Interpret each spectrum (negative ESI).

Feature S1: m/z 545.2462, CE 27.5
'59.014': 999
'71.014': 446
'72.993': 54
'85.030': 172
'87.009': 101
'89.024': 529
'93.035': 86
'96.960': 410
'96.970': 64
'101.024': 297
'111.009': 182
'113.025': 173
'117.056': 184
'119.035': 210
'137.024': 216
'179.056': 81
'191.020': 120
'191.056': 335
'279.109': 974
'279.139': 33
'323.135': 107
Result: Small ions: 117.056 C5H9O3-, 113.025 C5H5O3-, 111.009 C5H3O3-, 101.024 C4H5O3-, 93.035 C6H5O-, 89.024 C3H5O3-, 87.009 C3H3O3-, 85.030 C4H5O2-, 72.993 C2HO3-, 71.014 C3H3O2-, 59.014 C2H3O2-. Commonly read as 113.025 (hexuronic acid or hexose fragment), 89.024 (lactate), though other structures fit.

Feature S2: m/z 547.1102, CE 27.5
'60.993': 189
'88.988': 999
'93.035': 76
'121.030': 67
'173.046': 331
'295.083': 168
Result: Ranked ion formulas (unconfirmed): C25H23O14- (score 0.75, explains 100%). The first would be C25H24O14 as [M-H]-. If C25H23O14-: peaks explained: 295.083 C14H15O7-, 173.046 C7H9O5-, 121.030 C7H5O2-, 93.035 C6H5O-, 88.988 C2HO4-, 60.993 CHO3-.

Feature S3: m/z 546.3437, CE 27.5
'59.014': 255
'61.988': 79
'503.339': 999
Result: Mass differences fit HNCO to 503.339. Ranked ion formulas (unconfirmed): C31H48NO7- (score 0.80, explains 86%). The first would be C31H49NO7 as [M-H]-. If C31H48NO7-: main product ions: 503.339 C30H47O6-, 59.014 C2H3O2-.

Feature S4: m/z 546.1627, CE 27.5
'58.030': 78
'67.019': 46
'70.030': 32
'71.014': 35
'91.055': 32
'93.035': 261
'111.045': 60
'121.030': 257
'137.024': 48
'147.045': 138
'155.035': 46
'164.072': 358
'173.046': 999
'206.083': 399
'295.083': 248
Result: Small ions: 111.045 C6H7O2-, 93.035 C6H5O-, 58.030 C2H4NO-. Commonly read as 93.035 (phenolate), though other structures fit. Ranked ion formulas (unconfirmed): C26H28NO12- (score 0.48, explains 100%).

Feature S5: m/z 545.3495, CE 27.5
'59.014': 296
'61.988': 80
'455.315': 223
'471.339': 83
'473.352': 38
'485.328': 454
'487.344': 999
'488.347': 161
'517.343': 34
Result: Mass differences fit C2H4O2 to 485.328. Small ions: 59.014 C2H3O2-. Ranked ion formulas (unconfirmed): C33H45N4O3- (score 0.20, explains 77%).

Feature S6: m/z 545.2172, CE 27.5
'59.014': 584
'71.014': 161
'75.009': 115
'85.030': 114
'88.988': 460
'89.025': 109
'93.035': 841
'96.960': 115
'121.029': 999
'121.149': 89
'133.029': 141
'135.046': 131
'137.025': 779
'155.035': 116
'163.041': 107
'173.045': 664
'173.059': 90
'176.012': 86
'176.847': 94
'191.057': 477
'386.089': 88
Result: Ranked ion formulas (unconfirmed): C32H33O8- (score 0.85, explains 85%). The first would be C32H34O8 as [M-H]-. If C32H33O8-: assigned ions: 191.057 C7H11O6-, 173.045 C7H9O5-, 163.041 C9H7O3-, 155.035 C7H7O4-, 137.025 C7H5O3-, 135.046 C8H7O2-, 133.029 C8H5O2-, 121.029 C7H5O2-, 93.035 C6H5O-, 89.025 C3H5O3-, 88.988 C2HO4-, 85.030 C4H5O2-, 75.009 C2H3O3-, 71.014 C3H3O2-, 59.014 C2H3O2-.

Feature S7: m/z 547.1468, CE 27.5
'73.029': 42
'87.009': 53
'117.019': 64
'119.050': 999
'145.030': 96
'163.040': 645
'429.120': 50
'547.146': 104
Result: Ranked ion formulas (unconfirmed): C26H27O13- (score 0.67, explains 97%). The first would be C26H28O13 as [M-H]-. If C26H27O13-: fragments: 429.120 C22H21O9-, 163.040 C9H7O3-, 145.030 C9H5O2-, 119.050 C8H7O-, 117.019 C4H5O4-, 87.009 C3H3O3-, 73.029 C3H5O2-.

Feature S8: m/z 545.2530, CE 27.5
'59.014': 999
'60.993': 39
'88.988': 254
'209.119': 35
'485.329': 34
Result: Small ions: 59.014 C2H3O2-. Ranked ion formulas (unconfirmed): C26H42O10P- (score 0.45, explains 70%); C33H37O7- (score 0.14, explains 70%).

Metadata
Organism listed for the study: Prunus persica
Acquired on: Q Exactive
Data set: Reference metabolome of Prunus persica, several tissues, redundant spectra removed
